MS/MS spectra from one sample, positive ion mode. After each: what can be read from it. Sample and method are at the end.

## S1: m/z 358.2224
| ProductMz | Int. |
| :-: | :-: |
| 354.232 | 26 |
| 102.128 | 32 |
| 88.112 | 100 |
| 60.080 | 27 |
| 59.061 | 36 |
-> Ion formula probably C18H32NO6+. This ion alone may not settle the call. Confidence 0.73. The spectrum may be mixed. Retention time: 18.4 min. Energy setting: 30.
Peak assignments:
m/z 102.128 C6H16N+
m/z 88.112 C5H14N+
m/z 60.080 C3H10N+

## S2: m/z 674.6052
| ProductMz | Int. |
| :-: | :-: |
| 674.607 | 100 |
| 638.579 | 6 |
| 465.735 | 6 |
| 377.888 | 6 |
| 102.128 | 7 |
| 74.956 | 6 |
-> Composition C41H81NNaO4+; not identified further. This ion alone may not settle the call. Retention time: 18.4 min. Energy setting: 30.

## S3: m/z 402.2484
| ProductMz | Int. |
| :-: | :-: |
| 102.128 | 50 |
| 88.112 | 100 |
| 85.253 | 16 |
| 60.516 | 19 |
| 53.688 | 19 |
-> Ion formula probably C20H36NO7+. This ion alone may not settle the call. Confidence 0.80. The spectrum may be mixed. Retention time: 18.4 min. Energy setting: 30.
Peak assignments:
m/z 102.128 C6H16N+
m/z 88.112 C5H14N+

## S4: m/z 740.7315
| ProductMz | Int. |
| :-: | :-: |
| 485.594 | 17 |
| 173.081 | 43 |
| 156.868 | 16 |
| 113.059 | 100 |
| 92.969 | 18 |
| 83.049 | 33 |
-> By mass alone: 173.081 C8H13O4+, 113.059 C6H9O2+, 83.049 C5H7O+. The spectrum may be mixed. Retention time: 18.4 min. Energy setting: 30.

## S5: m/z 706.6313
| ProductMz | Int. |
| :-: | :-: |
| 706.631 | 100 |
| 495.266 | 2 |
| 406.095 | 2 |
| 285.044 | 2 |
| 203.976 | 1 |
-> Ion formula probably C42H85NNaO5+. This ion alone may not settle the call. Retention time: 18.4 min. Energy setting: 30.

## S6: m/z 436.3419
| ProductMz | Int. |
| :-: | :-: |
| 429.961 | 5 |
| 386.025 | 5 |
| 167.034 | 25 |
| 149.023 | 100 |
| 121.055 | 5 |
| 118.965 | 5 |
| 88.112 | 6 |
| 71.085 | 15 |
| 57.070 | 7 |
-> C26H46NO4+; most likely C26H42O4 as [M+NH4]+. No structure assigned. Likely class: Benzene and substituted derivatives. Confidence 0.92. Retention time: 18.4 min. Energy setting: 30.
Peak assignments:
m/z 167.034 C8H7O4+
m/z 149.023 C8H5O3+
m/z 71.085 C5H11+
m/z 57.070 C4H9+
Possible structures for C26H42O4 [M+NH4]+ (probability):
Dinonyl phthalate, CCCCCCCCCOC(=O)c1ccccc1C(=O)OCCCCCCCCC 11%
Octyl decyl phthalate, CCCCCCCCCCOC(=O)c1ccccc1C(=O)OCCCCCCCC 5%
1-O-heptyl 2-O-undecyl benzene-1,2-dicarboxylate, CCCCCCCCCCCOC(=O)c1ccccc1C(=O)OCCCCCCC 4%
bis(2-ethylheptyl) benzene-1,2-dicarboxylate, CCCCCC(CC)COC(=O)c1ccccc1C(=O)OCC(CC)CCCCC 3%
something else 77%

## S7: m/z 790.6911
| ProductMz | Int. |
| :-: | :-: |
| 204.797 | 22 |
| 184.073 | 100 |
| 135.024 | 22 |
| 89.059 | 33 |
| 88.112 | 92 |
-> By mass alone: 89.059 C4H9O2+, 88.112 C5H14N+. Possible markers: 89.059 (polyethylene glycol unit). Retention time: 18.4 min. Energy setting: 30.

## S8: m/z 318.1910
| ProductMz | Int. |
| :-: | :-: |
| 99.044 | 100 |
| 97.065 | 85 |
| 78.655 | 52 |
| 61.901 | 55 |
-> Composition C15H28NO6+; not identified further. Confidence 0.90. Retention time: 18.4 min. Energy setting: 30.
Peak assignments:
m/z 99.044 C5H7O2+
m/z 97.065 C6H9O+

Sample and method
Species: Caenorhabditis elegans
Mass spectrometer: Thermo Orbitrap ID-X Tribrid
Method: positive mode lipidomics, C18
Medium: NGM plates with OP50, 51 mM NaCl
Genotype: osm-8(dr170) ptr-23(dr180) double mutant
Time: day 1 adult
Material: whole worms (day 1 adults)
Sample: sample source: C.Elegans tissue
Data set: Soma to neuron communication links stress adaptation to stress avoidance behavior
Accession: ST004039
